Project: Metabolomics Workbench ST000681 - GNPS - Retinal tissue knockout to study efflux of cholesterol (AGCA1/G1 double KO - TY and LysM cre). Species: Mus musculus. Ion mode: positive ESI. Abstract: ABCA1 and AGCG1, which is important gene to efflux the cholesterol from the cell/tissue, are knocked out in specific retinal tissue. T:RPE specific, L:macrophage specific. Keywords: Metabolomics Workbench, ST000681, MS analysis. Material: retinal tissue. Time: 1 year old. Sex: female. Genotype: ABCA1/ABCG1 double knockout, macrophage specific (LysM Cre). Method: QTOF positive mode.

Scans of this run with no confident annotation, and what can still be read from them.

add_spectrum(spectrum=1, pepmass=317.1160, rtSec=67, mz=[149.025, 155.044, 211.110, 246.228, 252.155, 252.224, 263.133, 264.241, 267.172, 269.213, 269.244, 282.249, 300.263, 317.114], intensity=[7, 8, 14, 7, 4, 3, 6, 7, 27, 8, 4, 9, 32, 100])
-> Composition C16H22KO4+; not identified further. A better scan would help confirm this.

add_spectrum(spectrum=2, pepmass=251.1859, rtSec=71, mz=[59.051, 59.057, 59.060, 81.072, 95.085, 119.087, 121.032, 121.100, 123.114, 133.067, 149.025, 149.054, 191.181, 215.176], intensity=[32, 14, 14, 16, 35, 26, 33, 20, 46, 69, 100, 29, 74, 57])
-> By mass alone: 59.060 C2H7N2+.

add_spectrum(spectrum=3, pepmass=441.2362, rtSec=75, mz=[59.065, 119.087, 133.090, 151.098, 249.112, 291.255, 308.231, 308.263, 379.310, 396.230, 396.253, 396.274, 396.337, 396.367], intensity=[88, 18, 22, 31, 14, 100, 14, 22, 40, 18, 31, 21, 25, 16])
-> By mass alone: 119.087 C9H11+.

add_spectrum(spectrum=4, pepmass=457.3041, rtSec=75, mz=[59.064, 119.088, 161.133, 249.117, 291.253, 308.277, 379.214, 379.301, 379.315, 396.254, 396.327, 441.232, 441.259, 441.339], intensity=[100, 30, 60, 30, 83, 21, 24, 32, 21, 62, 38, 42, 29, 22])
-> By mass alone: 161.133 C12H17+.

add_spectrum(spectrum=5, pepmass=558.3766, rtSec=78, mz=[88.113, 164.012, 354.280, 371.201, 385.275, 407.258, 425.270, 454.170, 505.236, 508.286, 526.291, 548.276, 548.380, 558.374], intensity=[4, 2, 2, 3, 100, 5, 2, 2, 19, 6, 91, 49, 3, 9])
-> Tentative composition C33H52NO6+. Some main peaks are unassigned, so the spectrum may be mixed.

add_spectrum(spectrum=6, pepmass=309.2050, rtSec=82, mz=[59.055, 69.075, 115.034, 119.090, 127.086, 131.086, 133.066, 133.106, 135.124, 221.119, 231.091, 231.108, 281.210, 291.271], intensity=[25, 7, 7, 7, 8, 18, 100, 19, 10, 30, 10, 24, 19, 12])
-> Tentative composition C18H29O4+.
Peak assignments: 131.086 C10H11+; 133.066 C9H9O+; 221.119 C13H17O3+

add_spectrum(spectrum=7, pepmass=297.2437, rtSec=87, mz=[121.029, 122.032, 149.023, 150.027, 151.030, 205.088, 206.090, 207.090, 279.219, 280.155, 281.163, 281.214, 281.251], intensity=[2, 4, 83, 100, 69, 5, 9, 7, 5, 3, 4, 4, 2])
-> Tentative composition C18H33O3+. A better scan would help confirm this. Some main peaks are unassigned, so the spectrum may be mixed.

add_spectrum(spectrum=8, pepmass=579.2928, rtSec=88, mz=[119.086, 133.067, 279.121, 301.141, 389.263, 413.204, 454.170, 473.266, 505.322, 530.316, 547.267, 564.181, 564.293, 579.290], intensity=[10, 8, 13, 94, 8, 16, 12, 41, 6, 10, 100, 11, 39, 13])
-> Tentative composition C32H44NaO8+. A better scan would help confirm this.
Peak assignments: 119.086 C9H11+; 279.121 C13H20NaO5+; 301.141 C16H22NaO4+; 473.266 C29H38NaO4+; 547.267 C31H40NaO7+; 579.290 C32H44NaO8+ (precursor)

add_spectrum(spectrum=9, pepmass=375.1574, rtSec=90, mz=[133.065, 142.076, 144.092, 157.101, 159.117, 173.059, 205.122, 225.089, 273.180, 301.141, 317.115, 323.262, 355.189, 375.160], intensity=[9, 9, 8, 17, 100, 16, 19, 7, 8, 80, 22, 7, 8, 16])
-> By mass alone: 159.117 C12H15+, 157.101 C12H13+.

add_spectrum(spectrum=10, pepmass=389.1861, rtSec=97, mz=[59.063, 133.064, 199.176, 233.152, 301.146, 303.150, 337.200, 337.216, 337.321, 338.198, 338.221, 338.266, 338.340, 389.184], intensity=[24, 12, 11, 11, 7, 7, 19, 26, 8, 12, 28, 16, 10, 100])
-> Unassigned.

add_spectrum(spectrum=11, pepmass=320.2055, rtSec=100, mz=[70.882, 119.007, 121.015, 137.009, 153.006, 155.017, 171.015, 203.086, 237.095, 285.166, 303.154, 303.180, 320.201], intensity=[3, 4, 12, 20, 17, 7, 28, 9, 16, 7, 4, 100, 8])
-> Tentative formulas, best first: C15H30NO6+, score 0.76; C19H30NOS+, score 0.10. If C15H30NO6+: peaks explained: 303.180 C15H27O6+, 137.009 C3H5O6+. Precursor loses NH3 to 303.180.

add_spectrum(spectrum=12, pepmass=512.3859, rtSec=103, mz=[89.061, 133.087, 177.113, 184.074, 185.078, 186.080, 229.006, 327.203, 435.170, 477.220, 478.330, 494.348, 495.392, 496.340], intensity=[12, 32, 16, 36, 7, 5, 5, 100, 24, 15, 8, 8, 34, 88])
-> By mass alone: 133.087 C6H13O3+, 89.061 C4H9O2+. Possible markers: 133.087 (polyethylene glycol unit).

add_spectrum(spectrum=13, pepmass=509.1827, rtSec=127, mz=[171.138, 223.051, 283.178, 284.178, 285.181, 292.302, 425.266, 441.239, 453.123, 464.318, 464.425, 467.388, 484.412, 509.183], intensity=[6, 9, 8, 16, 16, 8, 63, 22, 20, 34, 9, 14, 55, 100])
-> Precursor loses C4H8 to 453.123.

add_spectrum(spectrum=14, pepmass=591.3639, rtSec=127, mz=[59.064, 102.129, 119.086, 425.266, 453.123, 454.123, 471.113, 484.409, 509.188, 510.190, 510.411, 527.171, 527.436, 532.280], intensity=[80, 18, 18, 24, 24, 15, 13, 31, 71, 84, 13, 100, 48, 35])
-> By mass alone: 119.086 C9H11+, 102.129 C6H16N+.

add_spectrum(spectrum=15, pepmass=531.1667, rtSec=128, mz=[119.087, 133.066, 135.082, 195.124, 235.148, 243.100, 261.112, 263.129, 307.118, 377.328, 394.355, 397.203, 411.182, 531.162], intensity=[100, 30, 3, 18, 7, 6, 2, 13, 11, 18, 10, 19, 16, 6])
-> Tentative formulas, best first: C27H33O7P2+, score 0.11. By mass alone: 119.087 C9H11+.

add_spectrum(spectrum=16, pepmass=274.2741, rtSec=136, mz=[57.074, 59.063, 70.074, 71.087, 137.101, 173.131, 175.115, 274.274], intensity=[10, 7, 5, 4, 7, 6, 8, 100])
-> Tentative composition C16H36NO2+.

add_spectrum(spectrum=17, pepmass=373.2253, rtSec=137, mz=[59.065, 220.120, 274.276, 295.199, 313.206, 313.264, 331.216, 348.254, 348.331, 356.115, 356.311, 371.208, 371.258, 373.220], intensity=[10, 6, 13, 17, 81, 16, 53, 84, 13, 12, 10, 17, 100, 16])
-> Precursor loses C2H2O to 331.216, C2H4O2 to 313.206.

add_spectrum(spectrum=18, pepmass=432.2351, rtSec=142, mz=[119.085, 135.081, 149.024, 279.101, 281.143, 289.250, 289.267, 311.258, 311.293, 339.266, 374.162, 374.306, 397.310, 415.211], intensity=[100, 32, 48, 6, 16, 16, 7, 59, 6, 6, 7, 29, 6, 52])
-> Tentative formulas, best first: C19H34N3O8+, score 0.15. Precursor loses NH3 to 415.211. By mass alone: 135.081 C9H11O+.

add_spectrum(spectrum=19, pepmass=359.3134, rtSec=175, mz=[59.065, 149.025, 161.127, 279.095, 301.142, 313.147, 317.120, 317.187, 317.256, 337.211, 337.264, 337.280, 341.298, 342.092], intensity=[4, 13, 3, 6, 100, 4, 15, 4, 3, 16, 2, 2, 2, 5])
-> Tentative composition C21H43O4+. A better scan would help confirm this. Some main peaks are unassigned, so the spectrum may be mixed.

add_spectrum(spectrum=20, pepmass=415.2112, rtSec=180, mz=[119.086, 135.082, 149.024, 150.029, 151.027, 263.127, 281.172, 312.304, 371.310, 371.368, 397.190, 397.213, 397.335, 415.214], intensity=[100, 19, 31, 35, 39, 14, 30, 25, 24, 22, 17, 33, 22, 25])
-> Tentative composition C24H31O6+. Some main peaks are unassigned, so the spectrum may be mixed.

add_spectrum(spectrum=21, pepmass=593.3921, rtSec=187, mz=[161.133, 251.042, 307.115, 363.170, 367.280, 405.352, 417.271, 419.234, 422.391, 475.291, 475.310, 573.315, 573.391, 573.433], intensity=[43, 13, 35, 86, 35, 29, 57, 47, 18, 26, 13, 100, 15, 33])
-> Precursor loses HF to 573.391. By mass alone: 161.133 C12H17+.

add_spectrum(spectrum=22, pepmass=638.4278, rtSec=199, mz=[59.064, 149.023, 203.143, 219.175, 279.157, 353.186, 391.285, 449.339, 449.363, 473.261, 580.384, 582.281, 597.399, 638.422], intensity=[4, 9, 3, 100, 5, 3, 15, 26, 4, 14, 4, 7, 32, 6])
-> Tentative formulas, best first: C35H60NO9+, score 0.09.

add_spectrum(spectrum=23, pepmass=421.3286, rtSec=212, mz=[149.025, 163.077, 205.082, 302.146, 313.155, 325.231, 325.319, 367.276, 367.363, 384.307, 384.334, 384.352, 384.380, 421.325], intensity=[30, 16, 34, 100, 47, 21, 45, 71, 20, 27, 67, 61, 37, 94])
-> Unknown.

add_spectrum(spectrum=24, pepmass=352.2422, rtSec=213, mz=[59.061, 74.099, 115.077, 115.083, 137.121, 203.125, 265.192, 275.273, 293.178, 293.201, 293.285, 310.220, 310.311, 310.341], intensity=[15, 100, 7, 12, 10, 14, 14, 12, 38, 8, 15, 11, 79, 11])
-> By mass alone: 115.077 C6H11O2+, 59.061 C2H7N2+.

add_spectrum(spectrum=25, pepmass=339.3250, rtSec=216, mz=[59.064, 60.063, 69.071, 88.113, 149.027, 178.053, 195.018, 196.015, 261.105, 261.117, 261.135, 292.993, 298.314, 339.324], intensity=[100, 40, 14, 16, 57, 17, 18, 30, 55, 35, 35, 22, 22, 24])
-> By mass alone: 88.113 C5H14N+, 69.071 C5H9+.

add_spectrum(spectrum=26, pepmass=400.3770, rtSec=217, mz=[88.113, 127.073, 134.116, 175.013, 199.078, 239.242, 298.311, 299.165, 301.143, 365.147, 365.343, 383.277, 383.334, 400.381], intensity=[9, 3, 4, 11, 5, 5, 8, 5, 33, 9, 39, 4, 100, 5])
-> Tentative composition C24H50NO3+. Some main peaks are unassigned, so the spectrum may be mixed.

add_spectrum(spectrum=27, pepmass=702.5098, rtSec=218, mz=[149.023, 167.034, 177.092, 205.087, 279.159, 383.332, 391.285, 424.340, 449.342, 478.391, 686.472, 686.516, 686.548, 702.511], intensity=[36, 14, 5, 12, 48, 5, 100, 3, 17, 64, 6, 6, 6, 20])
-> Tentative formulas, best first: C45H68NO5+, score 0.11.

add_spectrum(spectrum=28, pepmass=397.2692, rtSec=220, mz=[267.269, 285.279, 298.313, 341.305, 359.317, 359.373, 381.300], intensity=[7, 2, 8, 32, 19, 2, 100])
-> Tentative composition C21H42KO4+. Some main peaks are unassigned, so the spectrum may be mixed.

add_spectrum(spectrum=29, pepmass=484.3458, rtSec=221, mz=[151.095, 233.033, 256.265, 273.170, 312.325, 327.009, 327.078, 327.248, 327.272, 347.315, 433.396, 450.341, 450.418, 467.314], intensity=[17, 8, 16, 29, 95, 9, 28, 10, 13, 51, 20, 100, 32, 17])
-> Tentative composition C27H50NO4S+.
